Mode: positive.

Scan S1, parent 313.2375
67.055	387	C5H7+
81.070	478	C6H9+
95.086	533	C7H11+
111.080	429	C7H11O+
133.101	464	C10H13+
147.117	401	C11H15+
185.096	395
209.045	999
267.174	649
277.215	466	C18H29O2+ loss of 2 H2O
Call: Ion formula C18H33O4+; adduct and structure open. Class: Fatty Acyls. Estimated probability 1.00. Eluted at 337 s.

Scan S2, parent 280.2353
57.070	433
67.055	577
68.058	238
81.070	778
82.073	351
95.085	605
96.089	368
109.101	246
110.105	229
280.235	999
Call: Ion formula C18H31O2+; adduct and structure open. Class: Fatty Acyls. The selected precursor is its M+1 isotope peak. Estimated probability 0.98. Eluted at 336 s.

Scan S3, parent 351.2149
107.086	121	C8H11+
109.101	270	C8H13+
121.101	56
133.101	58	C10H13+
167.107	144	C10H15O2+
287.201	50	C19H27O2+ loss of CH2O2 + H2O
291.156	78
305.213	64
333.207	159
351.216	999	C20H31O5+ precursor
Call: C20H31O5+; most likely C20H30O5 as [M+H]+. No structure assigned. Estimated probability 0.72. Eluted at 325 s.

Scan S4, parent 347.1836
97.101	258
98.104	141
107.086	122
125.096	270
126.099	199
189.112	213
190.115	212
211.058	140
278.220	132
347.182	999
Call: Fragments with one fitting formula: 125.096 C8H13O+, 107.086 C8H11+, 97.101 C7H13+. Formula candidates: C18H28NaO5+ (68% of fragment height). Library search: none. Eluted at 350 s.

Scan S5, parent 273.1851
81.070	199	C6H9+
109.101	246	C8H13+
131.085	219	C10H11+
147.117	202	C11H15+
151.112	371	C10H15O+
157.101	198	C12H13+
171.117	212	C13H15+
255.174	203	C18H23O+ loss of H2O
255.211	421
273.185	999	C18H25O2+ precursor
Call: Ion formula C18H25O2+; adduct and structure open. Estimated probability 1.00. Eluted at 340 s.

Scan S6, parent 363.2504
107.085	124	C8H11+
121.101	66
149.096	86	C10H13O+
181.122	120	C11H17O2+
227.089	47
261.091	261
301.250	107	C19H34NaO+ loss of CH2O3
327.229	120
345.240	876	C20H34NaO3+ loss of H2O
363.251	999	C20H36NaO4+ precursor
Call: Best ion formula, uncertain: C20H36NaO4+. Estimated probability 0.80. Eluted at 332 s.

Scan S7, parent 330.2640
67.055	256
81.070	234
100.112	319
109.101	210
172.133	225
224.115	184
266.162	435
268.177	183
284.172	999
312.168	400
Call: Best ion formula, uncertain: C18H36NO4+. Eluted at 345 s.

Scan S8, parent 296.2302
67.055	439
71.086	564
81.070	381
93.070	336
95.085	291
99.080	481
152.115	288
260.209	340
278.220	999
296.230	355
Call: Ion formula C18H31O3+; adduct and structure open. Class: Fatty Acyls. The selected precursor is its M+1 isotope peak. Estimated probability 0.98. Eluted at 321 s.

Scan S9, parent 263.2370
67.055	363	C5H7+
81.070	607	C6H9+
93.070	292	C7H9+
95.086	666	C7H11+
109.101	460	C8H13+
121.101	349
133.101	360	C10H13+
147.117	302	C11H15+
245.226	655	C18H29+ loss of H2O
263.237	999	C18H31O+ precursor
Call: Ion formula C18H31O+; adduct and structure open. Class: Fatty Acyls. Estimated probability 1.00. Eluted at 360 s.

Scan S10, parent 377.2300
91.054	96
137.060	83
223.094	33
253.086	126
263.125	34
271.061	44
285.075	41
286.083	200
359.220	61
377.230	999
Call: Best ion formula, uncertain: C20H34NaO5+. Eluted at 329 s.

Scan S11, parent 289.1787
81.070	129	C6H9+
93.070	115	C7H9+
95.086	170	C7H11+
107.085	161	C8H11+
109.101	129	C8H13+
159.117	162	C12H15+
191.179	247	C14H23+ loss of C4H2O3
243.211	218
271.205	262
289.178	999	C18H25O3+ precursor
Call: Best ion formula, uncertain: C18H25O3+. A better scan would help confirm this. Estimated probability 0.88. Eluted at 366 s.

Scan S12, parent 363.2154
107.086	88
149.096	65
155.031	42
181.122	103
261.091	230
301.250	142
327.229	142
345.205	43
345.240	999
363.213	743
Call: Fragments with one fitting formula: 149.096 C10H13O+, 107.086 C8H11+. Formula: undetermined. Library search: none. Eluted at 332 s.

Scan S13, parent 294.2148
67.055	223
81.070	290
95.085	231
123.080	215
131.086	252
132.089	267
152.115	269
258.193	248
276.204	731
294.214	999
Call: Ion formula C18H29O3+; adduct and structure open. Class: Fatty Acyls. The selected precursor is its M+1 isotope peak. Estimated probability 0.97. Eluted at 339 s.

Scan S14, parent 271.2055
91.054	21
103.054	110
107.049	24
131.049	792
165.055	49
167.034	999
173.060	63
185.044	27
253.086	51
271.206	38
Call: Ion formula C19H27O+; adduct and structure open. A better scan would help confirm this. Eluted at 357 s.

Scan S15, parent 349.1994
81.070	59	C6H9+
91.054	64	C7H7+
107.085	56	C8H11+
150.065	92
233.079	62	C11H14NaO4+
269.081	111
317.209	156
331.188	78	C18H28NaO4+ loss of H2O
331.226	65
349.197	999	C18H30NaO5+ precursor
Call: Best ion formula, uncertain: C18H30NaO5+. A better scan would help confirm this. Estimated probability 0.53. Eluted at 349 s.

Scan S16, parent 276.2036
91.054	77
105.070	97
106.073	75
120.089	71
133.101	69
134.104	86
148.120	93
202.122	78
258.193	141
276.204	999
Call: Best ion formula, uncertain: C18H27O2+. The selected precursor is its M+1 isotope peak. Eluted at 364 s.

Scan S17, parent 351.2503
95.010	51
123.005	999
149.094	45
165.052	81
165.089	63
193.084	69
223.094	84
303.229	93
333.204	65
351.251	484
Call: Formula candidates: C19H36NaO4+ (83% of fragment height). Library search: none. Eluted at 361 s.

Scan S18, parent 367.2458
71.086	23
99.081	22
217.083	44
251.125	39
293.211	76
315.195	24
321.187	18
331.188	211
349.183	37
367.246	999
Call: Ion formula C19H36NaO5+; adduct and structure open. This ion alone may not settle the call. Eluted at 330 s.

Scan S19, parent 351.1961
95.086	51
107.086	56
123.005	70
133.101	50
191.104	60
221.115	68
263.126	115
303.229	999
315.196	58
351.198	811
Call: Fragments with one fitting formula: 107.086 C8H11+, 95.086 C7H11+. Formula: undetermined. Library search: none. Eluted at 355 s.

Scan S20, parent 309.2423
71.086	898	C5H11+
93.070	306	C7H9+
95.086	240	C7H11+
99.080	727	C6H11O+
131.085	300	C10H11+
175.112	592
177.091	249
193.122	262	C12H17O2+
273.185	463
291.195	999
Call: Best ion formula, uncertain: C19H33O3+. Estimated probability 0.78. Eluted at 348 s.

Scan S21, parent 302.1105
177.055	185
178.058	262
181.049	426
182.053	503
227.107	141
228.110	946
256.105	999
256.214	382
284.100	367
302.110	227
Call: Precursor loses H2O to 284.100, CH2O2 to 256.105, C2H2O3 to 228.110. Formula: undetermined. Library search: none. Eluted at 343 s.

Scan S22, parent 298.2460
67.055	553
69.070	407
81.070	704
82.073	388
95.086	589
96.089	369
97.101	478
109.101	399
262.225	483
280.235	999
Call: Ion formula C18H33O3+; adduct and structure open. The selected precursor is its M+1 isotope peak. Eluted at 339 s.

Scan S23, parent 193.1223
91.054	201	C7H7+
93.070	82	C7H9+
105.070	160	C8H9+ loss of C4H8O2
119.086	130	C9H11+ loss of C3H6O2
131.086	172	C10H11+ loss of C2H6O2
133.101	999	C10H13+ loss of C2H4O2
147.117	341	C11H15+ loss of CH2O2
157.101	143	C12H13+ loss of 2 H2O
175.112	367	C12H15O+ loss of H2O
193.122	415	C12H17O2+ precursor
Call: [M+H-H2O]+ of C12H18O3; probably Jasmonic acid, CCC=CCC1C(=O)CCC1CC(=O)O or a near isomer. Estimated probability 0.80. Eluted at 326 s.
Structure candidates for C12H18O3 [M+H-H2O]+, most likely first: Jasmonic acid, CCC=CCC1C(=O)CCC1CC(=O)O: 0.23; other: 0.77

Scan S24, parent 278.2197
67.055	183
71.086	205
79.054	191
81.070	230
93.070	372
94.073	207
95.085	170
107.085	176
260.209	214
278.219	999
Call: Ion formula C18H29O2+; adduct and structure open. Class: Fatty Acyls. The selected precursor is its M+1 isotope peak. Estimated probability 0.98. Eluted at 320 s.

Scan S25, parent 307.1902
81.070	295	C6H9+
93.070	271	C7H9+
95.085	332	C7H11+
123.080	433	C8H11O+
125.096	326	C8H13O+
163.112	317	C11H15O+
205.122	350	C13H17O2+
271.169	333	C18H23O2+ loss of 2 H2O
289.180	679	C18H25O3+ loss of H2O
307.191	999	C18H27O4+ precursor
Call: Tentatively the lipid FA 18:5;O2 (C18H26O4, [M+H]+). Estimated probability 0.62. Eluted at 319 s.

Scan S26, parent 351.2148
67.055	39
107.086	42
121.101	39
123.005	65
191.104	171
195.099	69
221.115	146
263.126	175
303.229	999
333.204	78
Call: Best ion formula, uncertain: C18H32NaO5+. This ion alone may not settle the call. Eluted at 354 s.

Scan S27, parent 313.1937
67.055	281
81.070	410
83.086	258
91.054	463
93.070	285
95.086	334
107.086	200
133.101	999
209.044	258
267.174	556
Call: Fragments with one fitting formula: 133.101 C10H13+, 107.086 C8H11+, 95.086 C7H11+, 93.070 C7H9+, 91.054 C7H7+, 83.086 C6H11+, 81.070 C6H9+, 67.055 C5H7+. Often a marker: 91.054 (benzyl or tropylium); isomers are possible. Formula: undetermined. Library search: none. Eluted at 345 s.

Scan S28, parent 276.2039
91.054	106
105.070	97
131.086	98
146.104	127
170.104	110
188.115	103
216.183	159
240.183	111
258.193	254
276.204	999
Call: Ion formula C18H27O2+; adduct and structure open. The selected precursor is its M+1 isotope peak. Eluted at 332 s.

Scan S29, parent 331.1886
107.086	126	C8H11+
109.101	108	C8H13+
121.101	190
123.080	108	C8H11O+
135.080	166	C9H11O+
147.117	310	C11H15+
149.096	151	C10H13O+
253.195	321
271.206	461
331.189	999	C18H28NaO4+ precursor
Call: Best ion formula, uncertain: C18H28NaO4+. A better scan would help confirm this. Estimated probability 0.64. Eluted at 366 s.
Structure candidates for C18H28O4 [M+Na]+, most likely first: 5-O-Methylembelin, CCCCCCCCCCCC1=C(O)C(=O)C=C(OC)C1=O: 0.12; other: 0.88

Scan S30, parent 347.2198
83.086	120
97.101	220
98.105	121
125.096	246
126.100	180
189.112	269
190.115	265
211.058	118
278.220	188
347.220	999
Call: Fragments with one fitting formula: 125.096 C8H13O+, 97.101 C7H13+, 83.086 C6H11+. Formula: undetermined. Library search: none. Eluted at 351 s.

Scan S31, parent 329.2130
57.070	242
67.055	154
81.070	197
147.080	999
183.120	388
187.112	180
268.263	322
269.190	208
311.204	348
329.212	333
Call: Fragments with one fitting formula: 81.070 C6H9+, 67.055 C5H7+, 57.070 C4H9+. Formula: undetermined. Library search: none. Eluted at 351 s.

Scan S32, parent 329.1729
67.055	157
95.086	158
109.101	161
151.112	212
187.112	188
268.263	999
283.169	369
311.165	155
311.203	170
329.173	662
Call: Ion formula C18H26NaO4+; adduct and structure open. This ion alone may not settle the call. Eluted at 347 s.

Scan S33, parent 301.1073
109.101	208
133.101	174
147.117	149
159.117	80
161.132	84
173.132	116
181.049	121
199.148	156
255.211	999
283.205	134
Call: Fragments with one fitting formula: 159.117 C12H15+, 147.117 C11H15+, 133.101 C10H13+. Formula: undetermined. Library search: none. Eluted at 333 s.

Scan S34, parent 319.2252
67.055	164	C5H7+
81.070	190	C6H9+
93.070	177	C7H9+
95.086	164	C7H11+
135.117	183	C10H15+
151.112	180	C10H15O+
255.211	170
273.221	362
301.214	615	C18H30NaO2+ loss of H2O
319.225	999	C18H32NaO3+ precursor
Call: Best ion formula, uncertain: C18H32NaO3+. This ion alone may not settle the call. Estimated probability 0.82. Eluted at 363 s.

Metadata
Source given for the study: environmental samples
Mass spectrometer: Q Exactive
Sample: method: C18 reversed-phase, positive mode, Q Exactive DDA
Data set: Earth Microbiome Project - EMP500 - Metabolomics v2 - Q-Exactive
